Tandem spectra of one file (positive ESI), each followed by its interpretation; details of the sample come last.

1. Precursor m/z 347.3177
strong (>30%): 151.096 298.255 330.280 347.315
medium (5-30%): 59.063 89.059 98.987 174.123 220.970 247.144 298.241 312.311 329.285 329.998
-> Tentative composition C20H43O4+. A better scan would help confirm this. RT = 2.8 min

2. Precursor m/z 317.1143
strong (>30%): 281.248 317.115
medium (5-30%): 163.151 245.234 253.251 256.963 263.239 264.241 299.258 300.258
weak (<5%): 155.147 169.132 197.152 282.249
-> No confident formula. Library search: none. RT = 2.8 min

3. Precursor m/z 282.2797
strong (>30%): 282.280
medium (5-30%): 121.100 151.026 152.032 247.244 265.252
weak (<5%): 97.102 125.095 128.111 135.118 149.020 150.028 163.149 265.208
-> Losses from the precursor: NH3 to 265.252. Peaks explained: 265.252 C18H33O+, 125.095 C8H13O+. Tentative composition C18H36NO+. RT = 2.7 min

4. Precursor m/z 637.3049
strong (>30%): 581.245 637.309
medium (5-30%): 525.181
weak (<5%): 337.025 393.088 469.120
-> Tentative composition C33H51O8P2+. Another ion of the same compound would help confirm this. RT = 2.7 min

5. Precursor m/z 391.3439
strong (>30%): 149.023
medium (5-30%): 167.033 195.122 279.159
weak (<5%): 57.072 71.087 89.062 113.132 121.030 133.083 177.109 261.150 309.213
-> Tentative composition C22H47O5+. Another ion of the same compound would help confirm this. RT = 2.6 min

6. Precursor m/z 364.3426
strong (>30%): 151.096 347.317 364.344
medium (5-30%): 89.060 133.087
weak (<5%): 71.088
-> [M+NH4]+ of C20H42O4; probably 2-[2-(2-tetradecoxyethoxy)ethoxy]ethanol, CCCCCCCCCCCCCCOCCOCCOCCO or a near isomer. Class: Organooxygen compounds. RT = 2.7 min.
Candidates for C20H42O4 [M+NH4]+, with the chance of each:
- 2-[2-(2-tetradecoxyethoxy)ethoxy]ethanol, CCCCCCCCCCCCCCOCCOCCOCCO, p=0.72
- other, p=0.28

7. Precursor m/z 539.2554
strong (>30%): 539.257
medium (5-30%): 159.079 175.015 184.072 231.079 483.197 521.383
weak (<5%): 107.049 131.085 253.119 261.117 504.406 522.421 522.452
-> By mass alone: 131.085 C10H11+, 107.049 C7H7O+. No confident formula. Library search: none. RT = 2.9 min

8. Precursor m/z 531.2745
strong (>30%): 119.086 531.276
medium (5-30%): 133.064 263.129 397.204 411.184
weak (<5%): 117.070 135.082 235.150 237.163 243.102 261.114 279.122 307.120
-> Tentative composition C33H39O6+. Another ion of the same compound would help confirm this. RT = 2.8 min

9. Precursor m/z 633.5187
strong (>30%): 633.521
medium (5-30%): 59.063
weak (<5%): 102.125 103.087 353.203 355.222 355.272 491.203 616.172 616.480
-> Tentative composition C38H69N2O5+. Another ion of the same compound would help confirm this. RT = 2.9 min

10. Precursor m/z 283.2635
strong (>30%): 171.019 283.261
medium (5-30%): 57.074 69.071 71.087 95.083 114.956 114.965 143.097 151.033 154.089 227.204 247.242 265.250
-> Losses from the precursor: 2 H2O to 247.242. By mass alone: 69.071 C5H9+. No confident formula. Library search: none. RT = 3.1 min

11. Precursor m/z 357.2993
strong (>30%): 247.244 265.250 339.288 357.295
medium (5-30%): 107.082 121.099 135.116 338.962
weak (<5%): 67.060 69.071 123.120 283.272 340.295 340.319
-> Losses from the precursor: H2O to 339.288. By mass alone: 135.116 C10H15+, 107.082 C3H11N2O2+. No confident formula. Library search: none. RT = 2.9 min

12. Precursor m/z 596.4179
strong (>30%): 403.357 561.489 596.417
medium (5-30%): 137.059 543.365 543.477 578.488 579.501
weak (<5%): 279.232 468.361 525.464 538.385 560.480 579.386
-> Ion C33H58NO8+, likely [M+NH4]+ of C33H54O8; structure open. RT = 2.8 min

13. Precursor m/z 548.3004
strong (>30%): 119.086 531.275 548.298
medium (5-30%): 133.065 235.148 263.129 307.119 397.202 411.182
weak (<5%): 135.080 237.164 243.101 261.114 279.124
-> Losses from the precursor: NH3 to 531.275. Fragment formulas: 531.275 C33H39O6+, 397.202 C24H29O5+, 263.129 C15H19O4+, 119.086 C9H11+. Ion C33H42NO6+, likely [M+NH4]+ of C33H38O6; structure open. RT = 2.1 min

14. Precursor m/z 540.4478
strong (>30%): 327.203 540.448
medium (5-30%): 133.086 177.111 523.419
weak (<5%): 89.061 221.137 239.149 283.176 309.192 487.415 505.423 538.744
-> Ion C28H62NO8+, likely [M+NH4]+ of C28H58O8; structure open. RT = 2.4 min.
Candidates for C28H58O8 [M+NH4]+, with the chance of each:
- CCCCCCCCCCCCCCOCCOCCOCCOCCOCCOCCOCCO, p=0.26
- CCCCCCCCCCCCC(C)OCCOCCOCCOCCOCCOCCOCCO (in silico), p=0.06
- other, p=0.68

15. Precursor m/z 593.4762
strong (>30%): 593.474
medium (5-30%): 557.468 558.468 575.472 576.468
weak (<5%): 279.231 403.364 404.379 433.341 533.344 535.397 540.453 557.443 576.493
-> Tentative composition C36H65O6+. The call may need more than this one scan. RT = 2.3 min

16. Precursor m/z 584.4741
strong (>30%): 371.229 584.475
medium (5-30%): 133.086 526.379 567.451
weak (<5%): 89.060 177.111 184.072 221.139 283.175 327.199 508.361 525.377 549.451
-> Peaks explained: 371.229 C16H35O9+, 221.139 C10H21O5+, 177.111 C8H17O4+, 133.086 C6H13O3+, 89.060 C4H9O2+. Tentatively CCCCCCCCCCCCCCOCCOCCOCCOCCOCCOCCOCCOCCO or a related isomer (C30H62O9, [M+NH4]+). Class: Organooxygen compounds. RT = 2.3 min.
Candidates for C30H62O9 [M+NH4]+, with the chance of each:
- CCCCCCCCCCCCCCOCCOCCOCCOCCOCCOCCOCCOCCO, p=0.39
- CCCCCCCCCCCCC(C)OCCOCCOCCOCCOCCOCCOCCOCCO (in silico), p=0.05
- other, p=0.56

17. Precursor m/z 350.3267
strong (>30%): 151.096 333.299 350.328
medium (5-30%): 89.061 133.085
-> Losses from the precursor: NH3 to 333.299. Tentatively 2-[2-(2-tridecoxyethoxy)ethoxy]ethanol, CCCCCCCCCCCCCOCCOCCOCCO or a related isomer (C19H40O4, [M+NH4]+). Class: Organooxygen compounds. RT = 2.3 min.
Candidates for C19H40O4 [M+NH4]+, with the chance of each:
- 2-[2-(2-tridecoxyethoxy)ethoxy]ethanol, CCCCCCCCCCCCCOCCOCCOCCO, p=0.51
- other, p=0.49

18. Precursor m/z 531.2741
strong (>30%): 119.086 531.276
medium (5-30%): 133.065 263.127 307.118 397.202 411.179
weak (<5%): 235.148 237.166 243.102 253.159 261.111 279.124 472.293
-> Tentative composition C33H39O6+. Another ion of the same compound would help confirm this. RT = 2.2 min

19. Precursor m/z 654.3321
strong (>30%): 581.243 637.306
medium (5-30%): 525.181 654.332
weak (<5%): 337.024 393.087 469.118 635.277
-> Losses from the precursor: NH3 to 637.306. [M+NH4]+ of C33H50O8P2; best candidate, uncertain: CC(C)(C)c1ccc(OP2(=O)OCC3(CO2)COP(=O)(Oc2ccc(C(C)(C)C)cc2C(C)(C)C)OC3)c(C(C)(C)C)c1. RT = 2.5 min.
Candidates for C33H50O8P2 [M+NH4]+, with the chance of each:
- CC(C)(C)c1ccc(OP2(=O)OCC3(CO2)COP(=O)(Oc2ccc(C(C)(C)C)cc2C(C)(C)C)OC3)c(C(C)(C)C)c1, p=0.63
- other, p=0.37

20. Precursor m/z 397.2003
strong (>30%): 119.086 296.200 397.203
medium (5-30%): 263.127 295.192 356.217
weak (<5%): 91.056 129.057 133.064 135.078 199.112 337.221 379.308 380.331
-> Tentative composition C24H29O5+. A better scan would help confirm this. RT = 2.2 min

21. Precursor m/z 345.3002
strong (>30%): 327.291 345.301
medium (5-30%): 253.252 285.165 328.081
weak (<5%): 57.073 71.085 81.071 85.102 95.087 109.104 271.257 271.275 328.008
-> The ion is C20H41O4+. Another ion of the same compound would help confirm this. RT = 3.1 min

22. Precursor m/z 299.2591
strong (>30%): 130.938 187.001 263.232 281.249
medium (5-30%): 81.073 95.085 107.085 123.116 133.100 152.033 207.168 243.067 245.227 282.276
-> Losses from the precursor: H2O to 281.249, 3 H2O to 245.227. Fragments: 281.249 C18H33O2+, 245.227 C18H29+. Ion C18H35O3+, likely [M+H]+ of C18H34O3; structure open. RT = 2.9 min

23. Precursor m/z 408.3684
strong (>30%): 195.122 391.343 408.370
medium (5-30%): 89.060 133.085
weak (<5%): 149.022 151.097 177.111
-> Losses from the precursor: NH3 to 391.343. Assigned ions: 391.343 C22H47O5+, 195.122 C8H19O5+. Tentatively 2-[2-[2-(2-tetradecoxyethoxy)ethoxy]ethoxy]ethanol, CCCCCCCCCCCCCCOCCOCCOCCOCCO or a related isomer (C22H46O5, [M+NH4]+). Class: Organooxygen compounds. RT = 2.6 min.
Candidates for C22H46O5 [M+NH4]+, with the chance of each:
- 2-[2-[2-(2-tetradecoxyethoxy)ethoxy]ethoxy]ethanol, CCCCCCCCCCCCCCOCCOCCOCCOCCO, p=0.51
- other, p=0.49

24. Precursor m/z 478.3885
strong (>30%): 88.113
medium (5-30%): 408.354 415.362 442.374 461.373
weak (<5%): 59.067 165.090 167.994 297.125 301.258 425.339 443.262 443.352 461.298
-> Tentative formulas, best first: C29H52NO4+, score 0.57. If C29H52NO4+: assigned ions: 443.352 C29H47O3+, 425.339 C29H45O2+, 88.113 C5H14N+. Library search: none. RT = 2.9 min

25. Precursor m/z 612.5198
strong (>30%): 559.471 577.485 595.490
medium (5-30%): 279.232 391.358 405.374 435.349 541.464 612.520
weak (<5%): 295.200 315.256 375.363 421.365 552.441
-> Main product ions: 577.485 C36H65O5+, 559.471 C36H63O4+, 391.358 C26H47O2+, 279.232 C18H31O2+. Ion C36H70NO6+, likely [M+NH4]+ of C36H66O6; structure open. RT = 2.2 min

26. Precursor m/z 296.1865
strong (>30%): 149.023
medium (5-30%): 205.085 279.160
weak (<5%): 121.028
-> Losses from the precursor: NH3 to 279.160. [M+NH4]+ of C16H22O4; probably Dibutyl phthalate, CCCCOC(=O)c1ccccc1C(=O)OCCCC or a near isomer. Class: Benzene and substituted derivatives. RT = 3.1 min.
Candidates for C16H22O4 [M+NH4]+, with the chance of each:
- Dibutyl phthalate, CCCCOC(=O)c1ccccc1C(=O)OCCCC, p=0.45
- Diisobutyl phthalate, CC(C)COC(=O)c1ccccc1C(=O)OCC(C)C, p=0.03
- other, p=0.52

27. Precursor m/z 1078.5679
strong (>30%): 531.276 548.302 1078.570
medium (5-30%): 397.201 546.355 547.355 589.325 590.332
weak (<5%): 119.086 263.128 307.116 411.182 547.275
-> Tentative composition C66H80NO12+. Another ion of the same compound would help confirm this. Much of the strong signal is not assigned to this ion. RT = 2.2 min

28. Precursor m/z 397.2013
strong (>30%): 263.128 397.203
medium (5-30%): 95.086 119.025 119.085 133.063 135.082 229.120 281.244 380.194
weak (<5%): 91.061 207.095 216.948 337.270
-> Tentative composition C24H29O5+. RT = 2.8 min

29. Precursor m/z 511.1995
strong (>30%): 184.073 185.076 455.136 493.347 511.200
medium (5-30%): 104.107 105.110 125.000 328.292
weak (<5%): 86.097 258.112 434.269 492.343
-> Losses from the precursor: C4H8 to 455.136. By mass alone: 104.107 C5H14NO+. Commonly read as 104.107 (choline), though other structures fit. No confident formula. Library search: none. RT = 2.1 min

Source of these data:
Sample metadata: run type: pooled QC; method: reversed-phase LC-MS positive mode QTOF
Study: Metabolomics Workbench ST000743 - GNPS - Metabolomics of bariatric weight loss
